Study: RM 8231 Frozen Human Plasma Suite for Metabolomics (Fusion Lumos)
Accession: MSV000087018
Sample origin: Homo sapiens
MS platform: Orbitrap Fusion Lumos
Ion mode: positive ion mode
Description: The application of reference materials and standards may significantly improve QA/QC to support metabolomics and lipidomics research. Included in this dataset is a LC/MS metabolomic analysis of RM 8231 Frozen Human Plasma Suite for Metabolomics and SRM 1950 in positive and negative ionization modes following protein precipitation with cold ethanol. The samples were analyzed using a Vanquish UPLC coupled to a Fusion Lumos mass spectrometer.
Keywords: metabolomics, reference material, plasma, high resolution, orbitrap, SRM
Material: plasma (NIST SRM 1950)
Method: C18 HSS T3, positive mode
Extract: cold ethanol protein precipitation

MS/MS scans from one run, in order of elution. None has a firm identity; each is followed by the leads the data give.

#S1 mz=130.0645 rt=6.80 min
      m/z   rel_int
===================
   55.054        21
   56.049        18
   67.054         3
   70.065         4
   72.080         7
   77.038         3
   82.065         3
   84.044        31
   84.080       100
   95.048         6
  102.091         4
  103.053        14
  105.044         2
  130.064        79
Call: Ion formula probably C9H8N+.

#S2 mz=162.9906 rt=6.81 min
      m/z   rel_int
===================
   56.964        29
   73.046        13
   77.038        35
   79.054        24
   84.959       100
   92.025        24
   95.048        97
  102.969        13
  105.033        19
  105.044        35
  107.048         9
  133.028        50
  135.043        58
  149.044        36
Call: Probably not a sample metabolite as such: calcium adduct ion, CaC3H7O5+. Confidence 0.51.

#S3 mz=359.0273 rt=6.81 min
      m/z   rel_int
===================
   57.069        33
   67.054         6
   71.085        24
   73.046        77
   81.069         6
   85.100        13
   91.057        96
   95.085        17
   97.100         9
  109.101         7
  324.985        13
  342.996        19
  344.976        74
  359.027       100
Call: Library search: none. No formula scored well. Low-mass fragments fit 109.101 C8H13+, 97.100 C7H13+, 95.085 C7H11+, 85.100 C6H13+, 81.069 C6H9+, 71.085 C5H11+, 67.054 C5H7+, 57.069 C4H9+.

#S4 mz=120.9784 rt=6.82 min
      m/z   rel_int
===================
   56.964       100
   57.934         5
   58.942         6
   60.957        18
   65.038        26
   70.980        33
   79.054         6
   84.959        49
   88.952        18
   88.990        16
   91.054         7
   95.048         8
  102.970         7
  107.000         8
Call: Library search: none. No formula scored well. Neutral losses: CH4O to 88.952, C2H4O2 to 60.957.

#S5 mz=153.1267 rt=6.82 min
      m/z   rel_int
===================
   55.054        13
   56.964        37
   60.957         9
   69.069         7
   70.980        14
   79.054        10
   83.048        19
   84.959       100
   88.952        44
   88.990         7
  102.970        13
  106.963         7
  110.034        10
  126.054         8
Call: Ion C10H17O+, likely [M+H]+ of C10H16O; structure open. Some main peaks are unassigned, so the spectrum may be mixed.

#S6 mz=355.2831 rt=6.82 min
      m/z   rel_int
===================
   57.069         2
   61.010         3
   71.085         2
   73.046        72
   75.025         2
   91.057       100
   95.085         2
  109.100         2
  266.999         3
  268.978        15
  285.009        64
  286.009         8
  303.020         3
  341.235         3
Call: Reads as siloxane background ion. Confidence 0.95.

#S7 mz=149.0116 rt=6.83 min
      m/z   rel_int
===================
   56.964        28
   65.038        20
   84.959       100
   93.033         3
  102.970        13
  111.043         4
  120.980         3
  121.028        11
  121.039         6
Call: Probably not a sample metabolite as such: calcium adduct ion, CaC3H9O4+. A better scan would help confirm this. Confidence 0.94.

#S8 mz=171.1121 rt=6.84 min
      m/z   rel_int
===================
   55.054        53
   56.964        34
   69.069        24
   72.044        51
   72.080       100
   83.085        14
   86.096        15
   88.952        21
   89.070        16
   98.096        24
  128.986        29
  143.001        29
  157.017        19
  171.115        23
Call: Ion C8H15N2O2+, likely [M+H]+ of C8H14N2O2; structure open. Confidence 0.81.
Annotated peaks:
55.054 C4H7+
69.069 C5H9+
72.044 C3H6NO+ (loss of C5H9NO)
72.080 C4H10N+ (loss of C4H5NO2)
83.085 C6H11+ (loss of C2H4N2O2)
86.096 C5H12N+ (loss of C3H3NO2)
89.070 C3H9N2O+ (loss of C5H6O)
98.096 C6H12N+ (loss of C2H3NO2)
Chance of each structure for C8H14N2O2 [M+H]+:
2-methyl-5-propan-2-yl-2,5-dihydropyrazine-3,6-diol, CC1N=C(O)C(C(C)C)N=C1O (0.19)
not listed (0.81)

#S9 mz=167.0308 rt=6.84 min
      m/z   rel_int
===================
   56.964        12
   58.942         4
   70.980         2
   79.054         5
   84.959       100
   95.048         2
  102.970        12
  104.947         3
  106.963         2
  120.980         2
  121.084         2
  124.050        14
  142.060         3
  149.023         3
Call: Ion formula probably C6H8NaO4+. Some main peaks are unassigned, so the spectrum may be mixed.

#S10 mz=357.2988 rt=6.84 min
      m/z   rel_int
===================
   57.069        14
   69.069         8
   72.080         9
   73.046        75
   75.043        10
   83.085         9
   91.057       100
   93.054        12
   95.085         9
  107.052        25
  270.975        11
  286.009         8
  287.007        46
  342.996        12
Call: Ion formula probably C21H41O4+. Some main peaks are unassigned, so the spectrum may be mixed.

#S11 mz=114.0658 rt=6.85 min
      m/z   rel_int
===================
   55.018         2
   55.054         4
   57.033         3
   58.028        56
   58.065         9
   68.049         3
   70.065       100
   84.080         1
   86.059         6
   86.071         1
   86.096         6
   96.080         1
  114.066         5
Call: Ion C4H8N3O+, likely [M+H]+ of C4H7N3O; structure open.

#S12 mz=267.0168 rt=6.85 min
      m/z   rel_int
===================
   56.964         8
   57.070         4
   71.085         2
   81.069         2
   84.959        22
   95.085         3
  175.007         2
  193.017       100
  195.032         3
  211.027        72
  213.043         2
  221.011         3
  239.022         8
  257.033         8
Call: Reads as metal adduct ion. Confidence 0.89.

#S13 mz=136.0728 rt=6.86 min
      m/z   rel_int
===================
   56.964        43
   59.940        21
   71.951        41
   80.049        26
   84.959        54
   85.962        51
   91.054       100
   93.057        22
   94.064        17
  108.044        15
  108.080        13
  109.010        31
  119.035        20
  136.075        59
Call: Composition C6H11NNaO+; not identified further. Another ion of the same compound would help confirm this.

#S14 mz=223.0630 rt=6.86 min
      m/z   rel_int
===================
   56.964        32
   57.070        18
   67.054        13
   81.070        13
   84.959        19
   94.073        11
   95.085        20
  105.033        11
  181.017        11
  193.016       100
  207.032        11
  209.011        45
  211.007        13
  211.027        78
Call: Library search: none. No formula scored well. Low-mass fragments fit 95.085 C7H11+, 81.070 C6H9+, 67.054 C5H7+, 57.070 C4H9+.

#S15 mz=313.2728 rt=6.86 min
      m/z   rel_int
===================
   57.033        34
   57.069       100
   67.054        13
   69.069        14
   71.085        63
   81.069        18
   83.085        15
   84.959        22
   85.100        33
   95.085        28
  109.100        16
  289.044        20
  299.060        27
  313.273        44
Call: Probably MG 16:0, C19H38O4, as [M+H-H2O]+. Confidence 0.89.
Annotated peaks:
57.033 C3H5O+
57.069 C4H9+
67.054 C5H7+
69.069 C5H9+
71.085 C5H11+
81.069 C6H9+
83.085 C6H11+
85.100 C6H13+
95.085 C7H11+
109.100 C8H13+
313.273 precursor

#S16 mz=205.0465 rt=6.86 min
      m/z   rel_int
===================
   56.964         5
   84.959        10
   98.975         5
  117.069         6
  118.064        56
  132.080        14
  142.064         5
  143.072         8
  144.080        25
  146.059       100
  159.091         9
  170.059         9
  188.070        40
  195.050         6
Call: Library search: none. No formula scored well.

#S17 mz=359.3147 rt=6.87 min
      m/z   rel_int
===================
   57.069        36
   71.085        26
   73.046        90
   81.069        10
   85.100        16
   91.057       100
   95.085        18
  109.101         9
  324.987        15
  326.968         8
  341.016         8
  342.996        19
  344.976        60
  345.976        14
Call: Composition C21H43O4+; not identified further. Some main peaks are unassigned, so the spectrum may be mixed.

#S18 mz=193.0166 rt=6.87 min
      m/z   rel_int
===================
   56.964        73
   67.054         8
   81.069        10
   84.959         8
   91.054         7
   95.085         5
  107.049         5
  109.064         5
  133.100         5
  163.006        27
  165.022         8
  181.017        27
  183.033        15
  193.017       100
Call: Probably not a sample metabolite as such: calcium adduct ion, CaC8H9O3+. Confidence 0.66.

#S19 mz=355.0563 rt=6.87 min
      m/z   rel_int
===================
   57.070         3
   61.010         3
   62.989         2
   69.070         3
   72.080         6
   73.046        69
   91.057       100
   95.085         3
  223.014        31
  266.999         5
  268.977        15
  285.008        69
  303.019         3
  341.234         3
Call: Reads as siloxane background ion. Confidence 0.95.

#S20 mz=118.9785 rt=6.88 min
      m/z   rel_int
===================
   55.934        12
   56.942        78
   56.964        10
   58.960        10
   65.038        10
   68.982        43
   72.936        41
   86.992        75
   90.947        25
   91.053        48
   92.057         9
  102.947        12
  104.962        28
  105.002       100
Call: Probably not a sample metabolite as such: iron adduct ion, FeC2H7O2+. Confidence 0.97.

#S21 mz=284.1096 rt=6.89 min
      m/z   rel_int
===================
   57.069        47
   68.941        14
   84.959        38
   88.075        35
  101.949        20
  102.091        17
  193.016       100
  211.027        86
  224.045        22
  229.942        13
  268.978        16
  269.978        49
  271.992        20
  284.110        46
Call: Ion formula probably C11H19NNaO6+. Another ion of the same compound would help confirm this.

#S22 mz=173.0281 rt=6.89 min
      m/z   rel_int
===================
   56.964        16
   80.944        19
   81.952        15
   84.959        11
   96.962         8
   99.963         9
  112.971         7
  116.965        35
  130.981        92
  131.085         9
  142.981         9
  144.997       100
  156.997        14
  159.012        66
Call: Reads as inorganic or metal-containing ion. A better scan would help confirm this. Confidence 0.78.

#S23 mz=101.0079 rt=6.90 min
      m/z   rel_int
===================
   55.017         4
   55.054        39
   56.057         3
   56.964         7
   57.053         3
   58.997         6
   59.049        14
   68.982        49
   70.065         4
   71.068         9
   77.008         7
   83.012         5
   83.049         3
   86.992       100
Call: Probably not a sample metabolite as such: magnesium adduct ion, MgC2H5O3+. Confidence 0.97.

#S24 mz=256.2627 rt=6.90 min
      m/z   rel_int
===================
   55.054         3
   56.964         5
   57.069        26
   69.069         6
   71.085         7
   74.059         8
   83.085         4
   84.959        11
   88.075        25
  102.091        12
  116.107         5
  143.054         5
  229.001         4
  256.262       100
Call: [M+H]+ of C16H33NO; probably Palmitamide, CCCCCCCCCCCCCCCC(N)=O or a near isomer. Likely class: Fatty Acyls. Confidence 0.76.
Annotated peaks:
55.054 C4H7+
57.069 C4H9+
69.069 C5H9+
71.085 C5H11+
74.059 C3H8NO+
83.085 C6H11+
88.075 C4H10NO+
102.091 C5H12NO+
116.107 C6H14NO+
256.262 precursor
Chance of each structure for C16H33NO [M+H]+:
Palmitamide, CCCCCCCCCCCCCCCC(N)=O (0.44)
not listed (0.56)

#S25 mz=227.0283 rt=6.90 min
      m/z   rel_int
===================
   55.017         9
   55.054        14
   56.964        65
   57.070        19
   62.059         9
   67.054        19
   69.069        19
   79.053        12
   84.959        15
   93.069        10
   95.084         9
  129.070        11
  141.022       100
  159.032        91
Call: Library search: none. No formula scored well. Low-mass fragments fit 55.017 C3H3O+.

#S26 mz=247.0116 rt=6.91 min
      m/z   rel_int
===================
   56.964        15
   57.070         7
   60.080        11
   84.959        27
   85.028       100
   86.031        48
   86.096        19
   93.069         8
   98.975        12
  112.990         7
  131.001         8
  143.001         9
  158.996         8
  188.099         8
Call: Probably not a sample metabolite as such: calcium adduct ion, CaC7H11O7+. Confidence 0.54.

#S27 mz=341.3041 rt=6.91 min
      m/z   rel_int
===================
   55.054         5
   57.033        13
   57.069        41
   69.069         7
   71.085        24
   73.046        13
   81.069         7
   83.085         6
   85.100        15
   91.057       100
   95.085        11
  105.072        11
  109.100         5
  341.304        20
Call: Composition C21H41O3+; not identified further.

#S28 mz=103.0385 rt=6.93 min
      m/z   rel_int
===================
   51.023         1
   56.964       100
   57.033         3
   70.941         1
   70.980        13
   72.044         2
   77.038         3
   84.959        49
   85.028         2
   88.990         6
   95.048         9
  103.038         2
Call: Ion formula probably C4H7O3+. The call may need more than this one scan. Some main peaks are unassigned, so the spectrum may be mixed.

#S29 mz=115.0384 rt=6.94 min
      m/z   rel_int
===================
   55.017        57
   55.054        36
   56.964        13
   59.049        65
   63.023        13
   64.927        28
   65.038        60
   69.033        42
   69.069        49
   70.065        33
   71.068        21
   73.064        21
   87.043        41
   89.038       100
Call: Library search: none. No formula scored well. Neutral losses: CO to 87.043, CH2O2 to 69.033, C2H4O2 to 55.017. Low-mass fragments fit 87.043 C4H7O2+, 69.033 C4H5O+, 65.038 C5H5+, 63.023 C5H3+, 59.049 C3H7O+, 55.054 C4H7+, 55.017 C3H3O+.
